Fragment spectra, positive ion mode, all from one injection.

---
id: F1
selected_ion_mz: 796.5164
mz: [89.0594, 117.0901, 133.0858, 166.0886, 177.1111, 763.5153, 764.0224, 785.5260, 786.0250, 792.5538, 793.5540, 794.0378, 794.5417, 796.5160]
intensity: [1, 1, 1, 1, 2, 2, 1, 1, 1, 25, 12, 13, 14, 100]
By mass alone: 133.0858 C6H13O3+, 89.0594 C4H9O2+. Elutes at 472 s.

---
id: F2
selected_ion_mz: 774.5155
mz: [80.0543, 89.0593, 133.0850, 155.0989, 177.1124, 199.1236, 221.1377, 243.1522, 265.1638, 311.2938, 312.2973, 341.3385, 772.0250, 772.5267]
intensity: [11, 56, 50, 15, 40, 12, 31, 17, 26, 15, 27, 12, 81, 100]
By mass alone: 89.0593 C4H9O2+. Possible markers: 89.0593 (polyethylene glycol unit). Elutes at 472 s.

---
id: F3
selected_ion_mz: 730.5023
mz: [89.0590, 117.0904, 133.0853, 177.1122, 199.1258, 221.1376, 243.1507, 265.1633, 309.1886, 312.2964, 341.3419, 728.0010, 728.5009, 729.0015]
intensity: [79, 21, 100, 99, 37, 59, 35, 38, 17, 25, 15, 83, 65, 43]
By mass alone: 89.0590 C4H9O2+. Possible markers: 89.0590 (polyethylene glycol unit). Elutes at 473 s.

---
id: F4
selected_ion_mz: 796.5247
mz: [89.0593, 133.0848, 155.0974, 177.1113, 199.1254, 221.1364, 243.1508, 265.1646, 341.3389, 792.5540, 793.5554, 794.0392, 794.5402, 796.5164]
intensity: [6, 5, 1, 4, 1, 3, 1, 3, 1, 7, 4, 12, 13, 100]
By mass alone: 89.0593 C4H9O2+. Possible markers: 89.0593 (polyethylene glycol unit). Elutes at 471 s.

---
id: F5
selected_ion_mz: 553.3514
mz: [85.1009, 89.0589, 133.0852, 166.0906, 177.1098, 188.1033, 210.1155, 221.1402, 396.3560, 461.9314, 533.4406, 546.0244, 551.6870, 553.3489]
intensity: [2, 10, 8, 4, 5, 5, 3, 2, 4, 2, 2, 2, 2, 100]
Best ion formula, uncertain: C32H50NaO6+. This scan alone may not settle the call. Elutes at 471 s.

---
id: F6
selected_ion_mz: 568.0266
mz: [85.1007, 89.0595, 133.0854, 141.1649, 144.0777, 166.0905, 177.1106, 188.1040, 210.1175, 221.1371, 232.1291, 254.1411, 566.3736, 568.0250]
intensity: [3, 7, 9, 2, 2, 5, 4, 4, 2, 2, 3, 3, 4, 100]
By mass alone: 133.0854 C6H13O3+, 89.0595 C4H9O2+, 85.1007 C6H13+. Possible markers: 133.0854 (polyethylene glycol unit), 89.0595 (polyethylene glycol unit). Elutes at 470 s.

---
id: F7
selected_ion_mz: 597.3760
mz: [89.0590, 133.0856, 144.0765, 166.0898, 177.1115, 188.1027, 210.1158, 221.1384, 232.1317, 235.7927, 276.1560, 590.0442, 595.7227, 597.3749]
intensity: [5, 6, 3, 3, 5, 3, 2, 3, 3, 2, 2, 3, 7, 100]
By mass alone: 144.0765 C5H10N3O2+, 133.0856 C6H13O3+, 89.0590 C4H9O2+. Possible markers: 133.0856 (polyethylene glycol unit), 89.0590 (polyethylene glycol unit). Elutes at 468 s.

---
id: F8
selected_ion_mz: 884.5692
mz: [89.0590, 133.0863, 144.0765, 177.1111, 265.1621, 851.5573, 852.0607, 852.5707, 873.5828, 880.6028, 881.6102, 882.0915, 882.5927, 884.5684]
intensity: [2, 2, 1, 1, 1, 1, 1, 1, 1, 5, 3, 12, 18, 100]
By mass alone: 144.0765 C5H10N3O2+, 133.0863 C6H13O3+, 89.0590 C4H9O2+. Elutes at 468 s.

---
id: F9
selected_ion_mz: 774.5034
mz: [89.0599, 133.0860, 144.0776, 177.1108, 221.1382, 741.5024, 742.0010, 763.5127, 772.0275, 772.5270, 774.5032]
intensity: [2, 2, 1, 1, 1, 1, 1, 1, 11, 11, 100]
By mass alone: 133.0860 C6H13O3+, 89.0599 C4H9O2+. Possible markers: 133.0860 (polyethylene glycol unit), 89.0599 (polyethylene glycol unit). Elutes at 473 s.

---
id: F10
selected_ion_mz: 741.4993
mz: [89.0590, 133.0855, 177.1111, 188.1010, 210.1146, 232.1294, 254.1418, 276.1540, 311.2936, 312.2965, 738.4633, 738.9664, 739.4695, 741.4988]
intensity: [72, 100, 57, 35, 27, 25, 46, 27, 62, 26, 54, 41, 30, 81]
By mass alone: 133.0855 C6H13O3+, 89.0590 C4H9O2+. Possible markers: 133.0855 (polyethylene glycol unit), 89.0590 (polyethylene glycol unit). Elutes at 474 s.

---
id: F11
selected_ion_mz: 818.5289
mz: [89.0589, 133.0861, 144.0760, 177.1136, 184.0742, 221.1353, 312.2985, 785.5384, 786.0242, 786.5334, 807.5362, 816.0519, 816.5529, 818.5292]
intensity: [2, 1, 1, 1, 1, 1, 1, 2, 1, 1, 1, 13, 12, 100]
Best ion formula, uncertain: C46H77NO9P+. This scan alone may not settle the call. Elutes at 471 s.

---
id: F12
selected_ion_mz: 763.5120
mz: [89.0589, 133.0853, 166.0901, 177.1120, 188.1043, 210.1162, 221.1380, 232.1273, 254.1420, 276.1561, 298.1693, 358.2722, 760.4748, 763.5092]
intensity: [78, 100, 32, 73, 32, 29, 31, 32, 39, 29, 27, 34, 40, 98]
By mass alone: 89.0589 C4H9O2+. Possible markers: 89.0589 (polyethylene glycol unit). Elutes at 473 s.

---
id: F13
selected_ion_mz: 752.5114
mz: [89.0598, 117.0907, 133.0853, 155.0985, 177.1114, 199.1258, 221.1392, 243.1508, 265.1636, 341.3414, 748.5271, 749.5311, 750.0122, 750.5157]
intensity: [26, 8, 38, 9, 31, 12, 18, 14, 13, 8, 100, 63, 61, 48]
By mass alone: 117.0907 C6H13O2+, 89.0598 C4H9O2+. Possible markers: 89.0598 (polyethylene glycol unit). Elutes at 473 s.

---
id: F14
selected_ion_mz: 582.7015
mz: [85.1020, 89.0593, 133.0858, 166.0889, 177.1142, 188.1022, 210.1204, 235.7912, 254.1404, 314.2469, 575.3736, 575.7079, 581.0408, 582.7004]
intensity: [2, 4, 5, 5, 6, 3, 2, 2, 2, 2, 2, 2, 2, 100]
By mass alone: 133.0858 C6H13O3+, 89.0593 C4H9O2+. Possible markers: 133.0858 (polyethylene glycol unit), 89.0593 (polyethylene glycol unit). Elutes at 469 s.

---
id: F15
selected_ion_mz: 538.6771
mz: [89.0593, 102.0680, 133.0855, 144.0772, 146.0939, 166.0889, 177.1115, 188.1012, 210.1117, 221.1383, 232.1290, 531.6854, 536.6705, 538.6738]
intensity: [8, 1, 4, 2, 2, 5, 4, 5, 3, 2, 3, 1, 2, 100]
By mass alone: 133.0855 C6H13O3+, 89.0593 C4H9O2+. Possible markers: 133.0855 (polyethylene glycol unit), 89.0593 (polyethylene glycol unit). Elutes at 472 s.
